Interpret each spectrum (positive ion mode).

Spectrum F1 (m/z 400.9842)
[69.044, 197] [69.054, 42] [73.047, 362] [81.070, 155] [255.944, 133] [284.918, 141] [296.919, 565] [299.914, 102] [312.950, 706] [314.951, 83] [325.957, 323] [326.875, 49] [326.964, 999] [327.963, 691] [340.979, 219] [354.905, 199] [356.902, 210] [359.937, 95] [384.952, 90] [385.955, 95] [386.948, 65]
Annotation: Reads as inorganic or metal-containing ion. Eluted at 15.7 min.

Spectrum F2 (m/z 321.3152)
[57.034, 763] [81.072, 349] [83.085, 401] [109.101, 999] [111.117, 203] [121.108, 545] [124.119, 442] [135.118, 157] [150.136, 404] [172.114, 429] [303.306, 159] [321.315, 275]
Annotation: Tentative composition C22H41O+. Eluted at 15.7 min.
Peaks:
  321.315: precursor
  303.306: C22H39+ loss of H2O
  111.117: C8H15+
  109.101: C8H13+
  83.085: C6H11+
  57.034: C3H5O+

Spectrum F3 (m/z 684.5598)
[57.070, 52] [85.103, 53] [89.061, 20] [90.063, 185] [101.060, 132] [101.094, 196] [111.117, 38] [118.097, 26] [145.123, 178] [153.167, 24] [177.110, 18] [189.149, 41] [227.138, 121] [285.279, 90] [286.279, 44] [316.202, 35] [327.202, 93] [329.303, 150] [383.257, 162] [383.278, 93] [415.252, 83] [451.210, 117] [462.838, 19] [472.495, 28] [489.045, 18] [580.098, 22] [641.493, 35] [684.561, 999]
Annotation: Tentative composition C36H78NO10+. A better scan would help confirm this. Eluted at 15.7 min.

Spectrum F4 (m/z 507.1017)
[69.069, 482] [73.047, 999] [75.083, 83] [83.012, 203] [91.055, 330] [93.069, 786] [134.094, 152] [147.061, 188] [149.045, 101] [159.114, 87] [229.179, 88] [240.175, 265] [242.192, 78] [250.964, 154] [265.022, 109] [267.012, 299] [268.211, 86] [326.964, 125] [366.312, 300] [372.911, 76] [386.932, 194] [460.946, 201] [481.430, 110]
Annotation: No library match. No formula scored well. By mass alone: 91.055 C7H7+, 83.012 C4H3O2+, 69.069 C5H9+. Commonly read as 91.055 (benzyl or tropylium), though other structures fit. Eluted at 15.7 min.

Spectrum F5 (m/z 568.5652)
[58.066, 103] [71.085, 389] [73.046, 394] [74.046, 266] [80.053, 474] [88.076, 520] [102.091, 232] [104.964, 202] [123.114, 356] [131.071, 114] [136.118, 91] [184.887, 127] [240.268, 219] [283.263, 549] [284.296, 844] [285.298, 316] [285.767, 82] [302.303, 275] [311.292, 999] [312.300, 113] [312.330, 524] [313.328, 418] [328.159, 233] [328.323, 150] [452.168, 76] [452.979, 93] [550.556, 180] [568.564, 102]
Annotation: Tentative composition C36H74NO3+. Eluted at 15.7 min.

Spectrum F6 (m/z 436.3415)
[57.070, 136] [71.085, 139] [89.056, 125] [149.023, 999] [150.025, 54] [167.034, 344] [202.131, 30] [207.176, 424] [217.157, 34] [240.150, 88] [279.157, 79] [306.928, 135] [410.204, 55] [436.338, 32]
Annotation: Likely Diisononyl phthalate, CC(C)CCCCCCOC(=O)c1ccccc1C(=O)OCCCCCCC(C)C or a close isomer (C26H42O4, [M+NH4]+). A better scan would help confirm this. Eluted at 15.8 min.
Ranked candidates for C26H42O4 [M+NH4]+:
  Diisononyl phthalate, CC(C)CCCCCCOC(=O)c1ccccc1C(=O)OCCCCCCC(C)C (75%)
  Bis(3,5,5-trimethylhexyl) phthalate, CC(CCOC(=O)c1ccccc1C(=O)OCCC(C)CC(C)(C)C)CC(C)(C)C (5%)
  Dinonyl phthalate, CCCCCCCCCOC(=O)c1ccccc1C(=O)OCCCCCCCCC (3%)
  something else (17%)
Peaks:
  436.338: precursor
  279.157: C16H23O4+ loss of C10H23N
  167.034: C8H7O4+
  149.023: C8H5O3+
  71.085: C5H11+
  57.070: C4H9+

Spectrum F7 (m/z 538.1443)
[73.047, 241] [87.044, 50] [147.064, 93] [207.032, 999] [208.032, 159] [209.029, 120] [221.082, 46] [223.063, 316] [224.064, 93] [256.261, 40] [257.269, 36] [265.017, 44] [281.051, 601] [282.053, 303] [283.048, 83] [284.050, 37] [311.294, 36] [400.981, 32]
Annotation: Reads as siloxane background ion. Eluted at 15.9 min.

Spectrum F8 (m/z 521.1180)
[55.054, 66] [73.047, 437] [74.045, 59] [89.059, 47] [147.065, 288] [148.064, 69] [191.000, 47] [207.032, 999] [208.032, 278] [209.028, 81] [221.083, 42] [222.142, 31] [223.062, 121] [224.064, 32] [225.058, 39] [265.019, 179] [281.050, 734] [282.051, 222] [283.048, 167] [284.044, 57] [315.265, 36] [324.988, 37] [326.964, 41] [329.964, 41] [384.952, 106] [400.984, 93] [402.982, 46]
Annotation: Reads as siloxane background ion. Eluted at 16.0 min.

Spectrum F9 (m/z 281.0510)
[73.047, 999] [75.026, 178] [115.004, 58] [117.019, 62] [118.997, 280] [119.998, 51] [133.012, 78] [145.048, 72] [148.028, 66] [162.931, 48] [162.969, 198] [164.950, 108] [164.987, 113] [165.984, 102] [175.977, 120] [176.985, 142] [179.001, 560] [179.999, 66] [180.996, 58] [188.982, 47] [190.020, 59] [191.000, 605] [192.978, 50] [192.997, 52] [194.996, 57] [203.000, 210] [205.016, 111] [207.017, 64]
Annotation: Reads as siloxane background ion. A better scan would help confirm this. Eluted at 16.1 min.

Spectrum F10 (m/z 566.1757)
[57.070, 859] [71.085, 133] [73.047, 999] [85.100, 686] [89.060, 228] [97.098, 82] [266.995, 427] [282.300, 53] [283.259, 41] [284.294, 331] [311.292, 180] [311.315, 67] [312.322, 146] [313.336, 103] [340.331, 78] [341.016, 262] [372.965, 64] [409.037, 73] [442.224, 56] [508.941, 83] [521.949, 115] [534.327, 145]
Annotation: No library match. No formula scored well. By mass alone: 89.060 C4H9O2+, 71.085 C5H11+, 57.070 C4H9+. Commonly read as 89.060 (polyethylene glycol unit), though other structures fit. Eluted at 16.1 min.

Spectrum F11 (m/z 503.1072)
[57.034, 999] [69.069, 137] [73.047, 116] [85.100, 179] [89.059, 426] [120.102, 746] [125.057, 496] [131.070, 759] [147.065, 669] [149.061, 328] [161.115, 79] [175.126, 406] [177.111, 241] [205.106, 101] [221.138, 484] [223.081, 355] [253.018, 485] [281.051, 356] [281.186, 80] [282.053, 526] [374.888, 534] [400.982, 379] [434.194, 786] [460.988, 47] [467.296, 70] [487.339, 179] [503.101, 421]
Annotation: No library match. No formula scored well. By mass alone: 120.102 C5H14NO2+, 89.059 C4H9O2+, 85.100 C6H13+, 69.069 C5H9+, 57.034 C3H5O+. Commonly read as 89.059 (polyethylene glycol unit), though other structures fit. Eluted at 16.2 min.

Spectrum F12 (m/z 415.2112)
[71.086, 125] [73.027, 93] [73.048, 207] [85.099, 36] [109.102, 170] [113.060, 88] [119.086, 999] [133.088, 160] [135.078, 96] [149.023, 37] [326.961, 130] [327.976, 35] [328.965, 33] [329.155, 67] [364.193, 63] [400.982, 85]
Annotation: Tentative composition C24H31O6+. Eluted at 16.2 min.
Peaks:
  329.155: C23H21O2+ loss of CH10O4
  119.086: C9H11+
  113.060: C6H9O2+
  109.102: C8H13+
  73.027: C3H5O2+
  71.086: C5H11+

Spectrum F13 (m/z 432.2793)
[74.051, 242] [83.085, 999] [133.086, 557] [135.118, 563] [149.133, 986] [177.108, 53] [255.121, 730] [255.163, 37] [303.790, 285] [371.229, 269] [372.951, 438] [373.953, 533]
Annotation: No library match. No formula scored well. By mass alone: 149.133 C11H17+, 83.085 C6H11+. Eluted at 16.3 min.

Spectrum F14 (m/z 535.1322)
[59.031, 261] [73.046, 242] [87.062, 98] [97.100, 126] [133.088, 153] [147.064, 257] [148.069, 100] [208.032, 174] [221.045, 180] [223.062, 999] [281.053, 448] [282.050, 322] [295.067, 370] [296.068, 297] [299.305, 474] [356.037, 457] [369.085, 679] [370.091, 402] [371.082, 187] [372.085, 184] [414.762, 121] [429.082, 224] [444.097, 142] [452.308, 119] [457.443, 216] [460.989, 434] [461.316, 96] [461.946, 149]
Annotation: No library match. No formula scored well. Eluted at 16.3 min.

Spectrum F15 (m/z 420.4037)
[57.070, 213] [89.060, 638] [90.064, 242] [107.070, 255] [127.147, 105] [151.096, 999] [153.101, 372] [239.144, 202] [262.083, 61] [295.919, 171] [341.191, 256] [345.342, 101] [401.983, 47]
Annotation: Tentatively 2-[2-(2-octadecoxyethoxy)ethoxy]ethanol, CCCCCCCCCCCCCCCCCCOCCOCCOCCO or a related isomer (C24H50O4, [M+NH4]+). Eluted at 16.3 min.
Ranked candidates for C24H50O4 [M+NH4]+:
  2-[2-(2-octadecoxyethoxy)ethoxy]ethanol, CCCCCCCCCCCCCCCCCCOCCOCCOCCO (58%)
  something else (42%)
Peaks:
  151.096: C6H15O4+
  107.070: C4H11O3+
  57.070: C4H9+

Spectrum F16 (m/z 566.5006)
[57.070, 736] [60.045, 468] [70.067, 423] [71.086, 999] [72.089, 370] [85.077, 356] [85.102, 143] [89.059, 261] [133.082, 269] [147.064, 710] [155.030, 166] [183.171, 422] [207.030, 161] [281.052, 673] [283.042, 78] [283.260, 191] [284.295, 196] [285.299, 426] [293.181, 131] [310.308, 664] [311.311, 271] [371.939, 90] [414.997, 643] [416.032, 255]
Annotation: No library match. No formula scored well. By mass alone: 89.059 C4H9O2+, 85.077 C4H9N2+, 71.086 C5H11+, 60.045 C2H6NO+, 57.070 C4H9+. Commonly read as 89.059 (polyethylene glycol unit), though other structures fit. Eluted at 16.3 min.

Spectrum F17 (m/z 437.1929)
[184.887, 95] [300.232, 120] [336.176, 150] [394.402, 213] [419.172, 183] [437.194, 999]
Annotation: Tentative composition C24H30NaO6+. Another ion of the same compound would help confirm this. Eluted at 16.3 min.

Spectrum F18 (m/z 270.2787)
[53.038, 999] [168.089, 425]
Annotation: Composition C17H36NO+; not identified further. A better scan would help confirm this. Eluted at 16.3 min.
Peaks:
  53.038: C4H5+

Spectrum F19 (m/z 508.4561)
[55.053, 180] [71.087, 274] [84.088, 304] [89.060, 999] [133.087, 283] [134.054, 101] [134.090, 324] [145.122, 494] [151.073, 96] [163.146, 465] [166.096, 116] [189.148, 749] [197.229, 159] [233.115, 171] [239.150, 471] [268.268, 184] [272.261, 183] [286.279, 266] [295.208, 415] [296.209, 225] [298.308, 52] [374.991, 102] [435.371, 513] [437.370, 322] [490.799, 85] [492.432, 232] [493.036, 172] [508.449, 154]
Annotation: Tentative composition C28H62NO6+. A better scan would help confirm this. Eluted at 16.4 min.

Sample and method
Instrument: 6545 Q-TOF LC/MS
Study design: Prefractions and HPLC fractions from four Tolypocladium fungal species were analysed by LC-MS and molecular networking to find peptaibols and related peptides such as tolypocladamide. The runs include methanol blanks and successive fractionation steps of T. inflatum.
Run type: blank
Study: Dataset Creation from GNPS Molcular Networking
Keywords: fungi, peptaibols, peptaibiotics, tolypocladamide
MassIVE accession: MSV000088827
